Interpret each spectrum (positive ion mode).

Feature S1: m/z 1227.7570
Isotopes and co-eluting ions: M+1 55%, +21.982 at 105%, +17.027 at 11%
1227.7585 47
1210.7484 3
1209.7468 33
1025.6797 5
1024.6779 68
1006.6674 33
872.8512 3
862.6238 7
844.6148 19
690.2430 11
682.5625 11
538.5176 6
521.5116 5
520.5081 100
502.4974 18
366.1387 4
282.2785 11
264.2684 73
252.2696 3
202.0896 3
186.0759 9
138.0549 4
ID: Composition C60H111N2O23+; not identified further. Class: Sphingolipids. RT = 6.2 min Collision energy 21.
Peak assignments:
- 138.0549 C7H8NO2+
- 186.0759 C8H12NO4+
- 264.2684 C18H34N+
- 282.2785 C18H36NO+
- 502.4974 C34H64NO+
- 844.6148 C46H86NO12+
- 862.6238 C46H88NO13+
- 1006.6674 C52H96NO17+
- 1024.6779 C52H98NO18+
- 1209.7468 C60H109N2O22+ loss of H2O
- 1227.7585 C60H111N2O23+ precursor

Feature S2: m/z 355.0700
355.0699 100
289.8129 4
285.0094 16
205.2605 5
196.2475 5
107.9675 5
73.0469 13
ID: Reads as siloxane background ion. A better scan would help confirm this. RT = 6.2 min Collision energy 21.

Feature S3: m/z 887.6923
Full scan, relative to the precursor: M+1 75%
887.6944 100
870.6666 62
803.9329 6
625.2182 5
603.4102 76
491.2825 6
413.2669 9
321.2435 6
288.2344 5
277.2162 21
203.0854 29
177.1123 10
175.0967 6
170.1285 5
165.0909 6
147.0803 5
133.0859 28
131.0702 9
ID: Mass differences fit NH3 to 870.6666. Formula: undetermined. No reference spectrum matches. RT = 6.2 min Collision energy 21.

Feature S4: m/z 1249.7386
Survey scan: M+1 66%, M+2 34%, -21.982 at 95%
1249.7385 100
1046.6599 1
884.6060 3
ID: Ion C60H110N2NaO23+, likely [M+Na]+ of C60H110N2O23; structure open. Class: Sphingolipids. RT = 6.2 min Collision energy 21.
Candidates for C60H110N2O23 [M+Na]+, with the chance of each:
- Gb4Cer d18:1/16:0, CCCCCCCCCCCCCC=CC(O)C(COC1OC(CO)C(OC2OC(CO)C(OC3OC(CO)C(O)C(OC4OC(CO)C(O)C(O)C4NC(C)=O)C3O)C(O)C2O)C(O)C1O)NC(=O)CCCCCCCCCCCCCCC 0.14
- iGb4Cer d18:0/16:1, CCCCCCC=CCCCCCCCC(=O)NC(COC1OC(CO)C(OC2OC(CO)C(O)C(OC3OC(CO)C(O)C(OC4OC(CO)C(O)C(O)C4NC(C)=O)C3O)C2O)C(O)C1O)C(O)CCCCCCCCCCCCCCC 0.03
- none of these 0.83
Peak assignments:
- 884.6060 C46H87NNaO13+
- 1046.6599 C52H97NNaO18+
- 1249.7385 C60H110N2NaO23+ precursor

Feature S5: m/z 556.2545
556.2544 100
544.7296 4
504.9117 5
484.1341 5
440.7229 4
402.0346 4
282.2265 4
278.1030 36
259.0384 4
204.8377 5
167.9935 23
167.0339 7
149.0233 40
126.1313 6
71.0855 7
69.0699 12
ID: Formula: undetermined. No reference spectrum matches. RT = 6.2 min Collision energy 21.

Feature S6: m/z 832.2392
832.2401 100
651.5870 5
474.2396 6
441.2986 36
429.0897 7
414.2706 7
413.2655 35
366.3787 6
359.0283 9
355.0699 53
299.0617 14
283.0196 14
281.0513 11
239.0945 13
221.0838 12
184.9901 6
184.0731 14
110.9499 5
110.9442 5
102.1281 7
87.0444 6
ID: Formula: undetermined. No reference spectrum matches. RT = 6.2 min Collision energy 21.

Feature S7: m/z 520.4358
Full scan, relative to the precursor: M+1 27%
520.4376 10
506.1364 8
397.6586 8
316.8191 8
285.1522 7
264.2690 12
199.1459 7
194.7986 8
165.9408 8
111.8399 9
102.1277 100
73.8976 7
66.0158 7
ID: Candidate ion formulas, none certain: C32H58NO4+ (33% of fragment height). Assuming C32H58NO4+: fragment formulas: 264.2690 C18H34N+, 102.1277 C6H16N+. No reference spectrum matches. RT = 6.2 min Collision energy 21.

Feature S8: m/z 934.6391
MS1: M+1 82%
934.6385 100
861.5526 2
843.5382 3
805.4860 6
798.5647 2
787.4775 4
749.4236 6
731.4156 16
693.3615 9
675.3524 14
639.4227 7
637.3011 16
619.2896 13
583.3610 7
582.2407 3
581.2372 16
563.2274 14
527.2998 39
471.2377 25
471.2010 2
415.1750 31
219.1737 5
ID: [M+NH4]+ of C56H84O10; a weak lead is CC(C)(C)c1cc(CCC(=O)OCC(CO)(COC(=O)CCc2cc(C(C)(C)C)c(O)c(C(C)(C)C)c2)COC(=O)CCc2cc(C(C)(C)C)c(O)c(C(C)(C)C)c2)cc(C(C)(C)C)c1O or something close to it. RT = 6.2 min Collision energy 21.
Candidates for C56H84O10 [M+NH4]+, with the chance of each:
- CC(C)(C)c1cc(CCC(=O)OCC(CO)(COC(=O)CCc2cc(C(C)(C)C)c(O)c(C(C)(C)C)c2)COC(=O)CCc2cc(C(C)(C)C)c(O)c(C(C)(C)C)c2)cc(C(C)(C)C)c1O 0.39
- none of these 0.61
Peak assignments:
- 219.1737 C15H23O+
- 415.1750 C23H27O7+
- 471.2010 C26H31O8+
- 471.2377 C27H35O7+
- 527.2998 C31H43O7+
- 581.2372 C32H37O10+
- 637.3011 C36H45O10+
- 693.3615 C40H53O10+
- 749.4236 C44H61O10+
- 798.5647 C51H76NO6+
- 805.4860 C48H69O10+
- 861.5526 C52H77O10+ loss of C4H11N
- 934.6385 C56H88NO10+ precursor

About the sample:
Sample origin: Homo sapiens; human cytomegalovirus
Instrument: Thermo Orbitrap Exploris 240
Material: cultured primary fibroblast cells
Time: 72 hours post infection
Strain: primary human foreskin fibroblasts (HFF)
Treatment: HCMV infection with vehicle (water)
Method: positive mode, reversed phase C18
Sample metadata: dna synthesis inhibtor: H20 Time
Project: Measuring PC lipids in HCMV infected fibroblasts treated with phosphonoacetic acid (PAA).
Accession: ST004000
